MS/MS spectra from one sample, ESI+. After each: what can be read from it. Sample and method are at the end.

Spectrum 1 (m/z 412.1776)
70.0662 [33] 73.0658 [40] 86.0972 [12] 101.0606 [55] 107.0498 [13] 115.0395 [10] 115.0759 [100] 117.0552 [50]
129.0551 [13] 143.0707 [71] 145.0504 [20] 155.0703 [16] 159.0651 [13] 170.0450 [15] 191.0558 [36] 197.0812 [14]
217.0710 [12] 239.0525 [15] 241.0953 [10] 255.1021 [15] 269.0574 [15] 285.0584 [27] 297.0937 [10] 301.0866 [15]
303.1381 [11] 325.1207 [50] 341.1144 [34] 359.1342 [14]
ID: Low-mass fragments fit 117.0552 C5H9O3+, 115.0395 C5H7O3+, 101.0606 C5H9O2+, 86.0972 C5H12N+, 73.0658 C4H9O+, 70.0662 C4H8N+. Possible markers: 70.0662 (proline immonium). It comes off at 252 s.

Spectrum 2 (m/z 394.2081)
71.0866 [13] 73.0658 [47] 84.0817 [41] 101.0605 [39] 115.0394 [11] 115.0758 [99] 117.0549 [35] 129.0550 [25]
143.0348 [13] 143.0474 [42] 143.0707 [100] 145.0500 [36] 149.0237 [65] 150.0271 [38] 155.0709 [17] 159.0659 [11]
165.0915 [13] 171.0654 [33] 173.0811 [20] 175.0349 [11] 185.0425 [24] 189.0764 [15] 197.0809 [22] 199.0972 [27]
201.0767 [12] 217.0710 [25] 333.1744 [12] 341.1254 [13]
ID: Low-mass fragments fit 117.0549 C5H9O3+, 115.0394 C5H7O3+, 101.0605 C5H9O2+, 84.0817 C5H10N+, 73.0658 C4H9O+, 71.0866 C5H11+. Possible markers: 84.0817 (lysine or pipecolate immonium). It comes off at 260 s.

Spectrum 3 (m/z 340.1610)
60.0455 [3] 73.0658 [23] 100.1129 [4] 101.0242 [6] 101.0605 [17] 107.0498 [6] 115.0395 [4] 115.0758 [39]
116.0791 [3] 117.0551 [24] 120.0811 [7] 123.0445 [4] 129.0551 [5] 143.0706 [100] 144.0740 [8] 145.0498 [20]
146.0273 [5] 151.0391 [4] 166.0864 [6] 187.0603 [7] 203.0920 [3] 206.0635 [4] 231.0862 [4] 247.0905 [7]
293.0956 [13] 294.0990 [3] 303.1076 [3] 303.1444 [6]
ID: Low-mass fragments fit 120.0811 C8H10N+, 117.0551 C5H9O3+, 101.0605 C5H9O2+, 101.0242 C4H5O3+, 73.0658 C4H9O+. Tentative formulas, best first: C13H26NO9+, score 0.37. It comes off at 255 s.

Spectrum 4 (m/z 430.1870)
73.0657 [11](C4H9O+) 89.0607 [5](C4H9O2+) 100.1129 [20](C6H14N+) 101.0605 [10](C5H9O2+) 107.0500 [6](C7H7O+) 109.0651 [10](C7H9O+) 115.0758 [51](C6H11O2+) 116.0793 [5]
117.0551 [13](C5H9O3+) 124.0402 [5](C6H6NO2+) 143.0705 [12] 159.0661 [6](C7H11O4+) 170.0450 [20](C7H8NO4+) 181.0870 [6](C10H13O3+) 199.1127 [7](C14H15O+) 227.1068 [28](C15H15O2+)
229.1219 [5](C15H17O2+) 255.1017 [100](C16H15O3+) 256.1050 [22] 259.1334 [5](C16H19O3+) 273.0583 [9] 287.1281 [35](C17H19O4+) 288.1320 [8] 334.1450 [5](C21H20NO3+)
341.1175 [10](C23H17O3+) 352.1535 [8] 380.1491 [7](C22H22NO5+) 384.1824 [5](C22H26NO5+)
ID: Likely formula C23H27NO7 ([M+H]+, ion C23H28NO7+). This scan alone may not settle the call. It comes off at 256 s.

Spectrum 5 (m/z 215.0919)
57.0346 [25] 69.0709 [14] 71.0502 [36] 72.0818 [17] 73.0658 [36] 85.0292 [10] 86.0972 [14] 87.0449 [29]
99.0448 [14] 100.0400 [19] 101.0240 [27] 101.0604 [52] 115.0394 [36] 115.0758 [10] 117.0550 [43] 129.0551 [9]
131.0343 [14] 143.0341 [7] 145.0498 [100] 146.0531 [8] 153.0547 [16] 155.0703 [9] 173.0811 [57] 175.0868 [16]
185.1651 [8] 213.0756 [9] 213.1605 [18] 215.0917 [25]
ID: Losses from the precursor: C2H2O to 173.0811. Low-mass fragments fit 117.0550 C5H9O3+, 115.0394 C5H7O3+, 101.0604 C5H9O2+, 101.0240 C4H5O3+, 99.0448 C5H7O2+, 87.0449 C4H7O2+, 85.0292 C4H5O2+, 73.0658 C4H9O+, 72.0818 C4H10N+, 71.0502 C4H7O+, 69.0709 C5H9+, 57.0346 C3H5O+. It comes off at 260 s.

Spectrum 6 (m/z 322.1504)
73.0658 [18](C4H9O+) 87.0449 [5](C4H7O2+) 101.0604 [11](C5H9O2+) 105.0705 [3] 107.0497 [2] 115.0395 [6](C5H7O3+) 115.0758 [78](C6H11O2+) 117.0550 [10](C5H9O3+)
129.0550 [5](C6H9O3+) 141.0913 [2] 143.0706 [100] 144.0739 [7] 145.0498 [11](C6H9O4+) 147.0654 [3] 175.0606 [2] 187.0604 [6](C8H11O5+)
215.0910 [2] 287.1492 [5]
ID: Best ion formula, uncertain: C13H24NO8+. It comes off at 255 s.

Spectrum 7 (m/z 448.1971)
73.0658 [22](C4H9O+) 84.0815 [18](C5H10N+) 100.1128 [12](C6H14N+) 101.0605 [16](C5H9O2+) 107.0498 [23](C7H7O+) 109.0652 [9](C7H9O+) 112.0762 [19](C6H10NO+) 115.0757 [36](C6H11O2+)
117.0552 [19](C5H9O3+) 121.0654 [9](C8H9O+) 140.0711 [39](C7H10NO2+) 143.0705 [18] 170.0453 [14](C7H8NO4+) 181.0862 [10](C10H13O3+) 183.0633 [21] 199.1117 [9](C14H15O+)
207.0635 [14] 225.0735 [100] 227.1071 [32](C15H15O2+) 255.1015 [70](C16H15O3+) 256.1043 [18] 259.1454 [15] 287.1282 [33](C17H19O4+) 301.1760 [13]
352.1537 [10] 380.1500 [18](C22H22NO5+) 384.1773 [9] 385.1459 [11]
ID: Best ion formula, uncertain: C23H30NO8+. It comes off at 257 s.

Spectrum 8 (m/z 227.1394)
61.0118 [8] 67.0553 [9](C5H7+) 69.0709 [9](C5H9+) 71.0501 [9](C4H7O+) 73.0658 [17](C4H9O+) 83.0500 [7](C5H7O+) 85.0292 [6](C4H5O2+) 86.0609 [38](C4H8NO+)
86.0973 [56](C5H12N+) 87.0449 [7](C4H7O2+) 95.0500 [20](C6H7O+) 101.0604 [27](C5H9O2+) 111.0447 [9](C6H7O2+) 113.0602 [14](C6H9O2+) 114.0555 [11](C5H8NO2+) 114.9832 [14]
115.0758 [31](C6H11O2+) 129.0553 [9](C6H9O3+) 131.9959 [6] 132.9935 [6] 141.0914 [9](C8H13O2+) 145.0498 [7] 163.9405 [12] 167.1068 [27](C10H15O2+)
181.1337 [7](C10H17N2O+) 181.9510 [10] 204.9654 [13] 227.1403 [100](C11H19N2O3+ (precursor))
ID: Best ion formula, uncertain: C11H19N2O3+. Likely class: Carboxylic acids and derivatives. It comes off at 254 s.

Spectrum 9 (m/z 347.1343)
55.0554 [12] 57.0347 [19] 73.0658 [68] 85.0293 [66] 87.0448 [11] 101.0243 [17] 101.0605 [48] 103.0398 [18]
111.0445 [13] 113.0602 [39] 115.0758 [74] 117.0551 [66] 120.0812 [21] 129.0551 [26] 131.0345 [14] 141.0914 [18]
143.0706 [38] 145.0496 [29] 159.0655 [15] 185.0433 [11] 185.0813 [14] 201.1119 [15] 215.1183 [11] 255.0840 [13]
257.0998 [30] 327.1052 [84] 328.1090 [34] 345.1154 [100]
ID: Losses from the precursor: C6H10O5 to 185.0813. Low-mass fragments fit 120.0812 C8H10N+, 117.0551 C5H9O3+, 103.0398 C4H7O3+, 101.0605 C5H9O2+, 101.0243 C4H5O3+, 87.0448 C4H7O2+, 85.0293 C4H5O2+, 73.0658 C4H9O+, 57.0347 C3H5O+, 55.0554 C4H7+. Possible markers: 120.0812 (phenylalanine immonium). It comes off at 260 s.

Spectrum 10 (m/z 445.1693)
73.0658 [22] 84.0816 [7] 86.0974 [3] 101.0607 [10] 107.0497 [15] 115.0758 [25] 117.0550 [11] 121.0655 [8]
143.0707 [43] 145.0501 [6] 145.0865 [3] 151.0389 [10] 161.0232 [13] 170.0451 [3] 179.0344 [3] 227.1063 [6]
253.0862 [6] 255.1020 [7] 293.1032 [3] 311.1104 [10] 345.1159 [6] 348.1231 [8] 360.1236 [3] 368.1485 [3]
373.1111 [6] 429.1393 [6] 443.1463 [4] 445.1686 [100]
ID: Losses from the precursor: C12H20O10 to 121.0655. Low-mass fragments fit 117.0550 C5H9O3+, 101.0607 C5H9O2+, 86.0974 C5H12N+, 84.0816 C5H10N+, 73.0658 C4H9O+. Possible markers: 84.0816 (lysine or pipecolate immonium). It comes off at 259 s.

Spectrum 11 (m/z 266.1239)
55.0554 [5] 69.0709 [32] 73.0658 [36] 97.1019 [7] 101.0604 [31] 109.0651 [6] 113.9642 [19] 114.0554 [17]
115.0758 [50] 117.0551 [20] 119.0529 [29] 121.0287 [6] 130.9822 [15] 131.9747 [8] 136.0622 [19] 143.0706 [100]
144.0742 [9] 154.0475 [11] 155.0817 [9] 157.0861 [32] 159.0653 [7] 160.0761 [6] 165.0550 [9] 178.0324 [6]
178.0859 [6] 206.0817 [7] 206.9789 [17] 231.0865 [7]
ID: Low-mass fragments fit 117.0551 C5H9O3+, 114.0554 C5H8NO2+, 73.0658 C4H9O+, 69.0709 C5H9+, 55.0554 C4H7+. Tentative formulas, best first: C10H20NO7+, score 0.34. It comes off at 261 s.

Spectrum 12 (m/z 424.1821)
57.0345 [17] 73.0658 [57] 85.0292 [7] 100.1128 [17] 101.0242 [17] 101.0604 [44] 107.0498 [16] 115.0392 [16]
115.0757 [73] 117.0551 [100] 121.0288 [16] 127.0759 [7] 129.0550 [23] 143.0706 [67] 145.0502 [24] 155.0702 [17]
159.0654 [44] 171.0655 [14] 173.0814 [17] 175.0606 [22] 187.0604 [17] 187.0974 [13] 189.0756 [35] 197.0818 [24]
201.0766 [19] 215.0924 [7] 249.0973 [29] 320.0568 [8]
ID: Tentative formulas, best first: C17H30NO11+, score 0.58. If C17H30NO11+: fragment formulas: 249.0973 C10H17O7+, 215.0924 C10H15O5+, 201.0766 C9H13O5+, 197.0818 C10H13O4+, 189.0756 C8H13O5+, 187.0974 C9H15O4+, 187.0604 C8H11O5+, 175.0606 C7H11O5+, 173.0814 C8H13O4+, 171.0655 C8H11O4+, 159.0654 C7H11O4+, 155.0702 C8H11O3+, 145.0502 C6H9O4+, 129.0550 C6H9O3+, 127.0759 C7H11O2+, 121.0288 C7H5O2+, 117.0551 C5H9O3+, 115.0757 C6H11O2+, 115.0392 C5H7O3+, 107.0498 C7H7O+, 101.0604 C5H9O2+, 101.0242 C4H5O3+, 85.0292 C4H5O2+, 73.0658 C4H9O+, 57.0345 C3H5O+. It comes off at 251 s.

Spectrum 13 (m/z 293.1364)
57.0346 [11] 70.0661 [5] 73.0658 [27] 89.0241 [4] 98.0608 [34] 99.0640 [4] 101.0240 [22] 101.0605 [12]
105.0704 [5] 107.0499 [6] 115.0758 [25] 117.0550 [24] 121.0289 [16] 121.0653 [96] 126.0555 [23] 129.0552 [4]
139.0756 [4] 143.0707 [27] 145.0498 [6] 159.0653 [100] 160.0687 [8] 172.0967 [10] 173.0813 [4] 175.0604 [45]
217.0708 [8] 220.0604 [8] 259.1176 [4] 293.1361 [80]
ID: Low-mass fragments fit 117.0550 C5H9O3+, 101.0605 C5H9O2+, 101.0240 C4H5O3+, 98.0608 C5H8NO+, 73.0658 C4H9O+, 70.0661 C4H8N+, 57.0346 C3H5O+. It comes off at 259 s.

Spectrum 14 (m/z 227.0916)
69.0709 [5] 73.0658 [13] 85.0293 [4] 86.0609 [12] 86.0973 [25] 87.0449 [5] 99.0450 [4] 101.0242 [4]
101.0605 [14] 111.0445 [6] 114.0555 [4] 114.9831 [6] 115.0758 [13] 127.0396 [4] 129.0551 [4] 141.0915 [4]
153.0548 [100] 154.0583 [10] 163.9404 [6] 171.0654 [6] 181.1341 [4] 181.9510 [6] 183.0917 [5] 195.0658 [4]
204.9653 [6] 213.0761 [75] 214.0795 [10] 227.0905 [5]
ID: Low-mass fragments fit 101.0605 C5H9O2+, 86.0609 C4H8NO+, 73.0658 C4H9O+, 69.0709 C5H9+. It comes off at 258 s.

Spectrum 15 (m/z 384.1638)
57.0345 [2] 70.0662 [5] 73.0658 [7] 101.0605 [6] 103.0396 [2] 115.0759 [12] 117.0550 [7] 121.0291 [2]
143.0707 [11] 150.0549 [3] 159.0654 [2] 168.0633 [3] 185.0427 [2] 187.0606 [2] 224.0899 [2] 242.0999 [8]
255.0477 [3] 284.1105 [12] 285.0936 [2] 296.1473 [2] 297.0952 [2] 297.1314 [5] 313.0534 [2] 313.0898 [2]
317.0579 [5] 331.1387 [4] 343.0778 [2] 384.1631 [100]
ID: Low-mass fragments fit 117.0550 C5H9O3+, 103.0396 C4H7O3+, 101.0605 C5H9O2+, 73.0658 C4H9O+, 70.0662 C4H8N+, 57.0345 C3H5O+. Possible markers: 70.0662 (proline immonium). It comes off at 250 s.

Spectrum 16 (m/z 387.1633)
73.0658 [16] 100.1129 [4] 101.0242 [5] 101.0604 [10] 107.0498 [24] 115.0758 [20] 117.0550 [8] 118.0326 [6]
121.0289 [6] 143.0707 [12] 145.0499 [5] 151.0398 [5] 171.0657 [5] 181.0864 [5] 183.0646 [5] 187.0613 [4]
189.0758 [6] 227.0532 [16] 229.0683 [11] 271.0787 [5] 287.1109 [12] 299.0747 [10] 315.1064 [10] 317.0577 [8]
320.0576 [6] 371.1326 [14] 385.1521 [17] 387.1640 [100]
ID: Low-mass fragments fit 117.0550 C5H9O3+, 101.0604 C5H9O2+, 101.0242 C4H5O3+, 100.1129 C6H14N+, 73.0658 C4H9O+. It comes off at 250 s.

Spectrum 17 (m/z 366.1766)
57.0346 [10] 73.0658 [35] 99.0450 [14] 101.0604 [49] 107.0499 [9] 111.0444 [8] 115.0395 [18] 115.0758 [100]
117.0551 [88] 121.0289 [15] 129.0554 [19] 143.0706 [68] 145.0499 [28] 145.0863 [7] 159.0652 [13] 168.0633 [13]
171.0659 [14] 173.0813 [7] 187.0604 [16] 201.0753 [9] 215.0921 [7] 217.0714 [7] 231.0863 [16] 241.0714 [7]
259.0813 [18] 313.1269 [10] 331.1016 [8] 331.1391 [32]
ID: Tentative formulas, best first: C15H28NO9+, score 0.68. If C15H28NO9+: peaks explained: 331.1391 C15H23O8+, 231.0863 C10H15O6+, 217.0714 C9H13O6+, 215.0921 C10H15O5+, 201.0753 C9H13O5+, 187.0604 C8H11O5+, 173.0813 C8H13O4+, 171.0659 C8H11O4+, 159.0652 C7H11O4+, 145.0863 C7H13O3+, 145.0499 C6H9O4+, 129.0554 C6H9O3+, 121.0289 C7H5O2+, 117.0551 C5H9O3+, 115.0758 C6H11O2+, 115.0395 C5H7O3+, 111.0444 C6H7O2+, 107.0499 C7H7O+, 101.0604 C5H9O2+, 99.0450 C5H7O2+, 73.0658 C4H9O+, 57.0346 C3H5O+. It comes off at 258 s.

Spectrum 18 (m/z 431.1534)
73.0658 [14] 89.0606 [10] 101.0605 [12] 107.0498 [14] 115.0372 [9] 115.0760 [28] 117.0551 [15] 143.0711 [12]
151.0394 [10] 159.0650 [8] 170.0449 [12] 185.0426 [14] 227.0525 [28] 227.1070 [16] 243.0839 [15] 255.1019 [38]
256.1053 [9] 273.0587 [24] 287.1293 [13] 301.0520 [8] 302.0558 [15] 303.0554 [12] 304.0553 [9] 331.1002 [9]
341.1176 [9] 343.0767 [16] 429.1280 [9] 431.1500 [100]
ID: Losses from the precursor: C12H20O10 to 107.0498. Low-mass fragments fit 117.0551 C5H9O3+, 101.0605 C5H9O2+, 89.0606 C4H9O2+, 73.0658 C4H9O+. Possible markers: 89.0606 (polyethylene glycol unit). It comes off at 252 s.

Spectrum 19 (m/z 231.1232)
55.0554 [17](C4H7+) 57.0346 [15](C3H5O+) 61.0294 [11](C2H5O2+) 69.0709 [30](C5H9+) 71.0502 [14](C4H7O+) 73.0658 [54](C4H9O+) 85.0292 [31](C4H5O2+) 87.0448 [15](C4H7O2+)
89.0242 [11](C3H5O3+) 97.1020 [100](C7H13+) 99.0448 [8](C5H7O2+) 101.0605 [42](C5H9O2+) 103.0396 [9](C4H7O3+) 111.0444 [8](C6H7O2+) 113.0601 [9](C6H9O2+) 115.0394 [17](C5H7O3+)
115.0758 [8](C6H11O2+) 115.1122 [15](C7H15O+) 117.0551 [17](C5H9O3+) 129.0551 [9](C6H9O3+) 131.0708 [15](C6H11O3+) 143.0708 [11] 159.0654 [32](C7H11O4+) 171.0210 [13]
171.1019 [11](C9H15O3+) 213.1122 [11](C11H17O4+) 229.1415 [11] 231.1227 [15](C11H19O5+ (precursor))
ID: Best ion formula, uncertain: C11H19O5+. This scan alone may not settle the call. It comes off at 259 s.

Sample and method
Organism or sample type: Fusarium fujikuroi
Acquired on: Q Exactive
Medium: high-nitrogen ICI medium (60 mM NH4NO3)
Treatment: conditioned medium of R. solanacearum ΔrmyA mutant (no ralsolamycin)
Material: culture extract
Data set: Fusarium
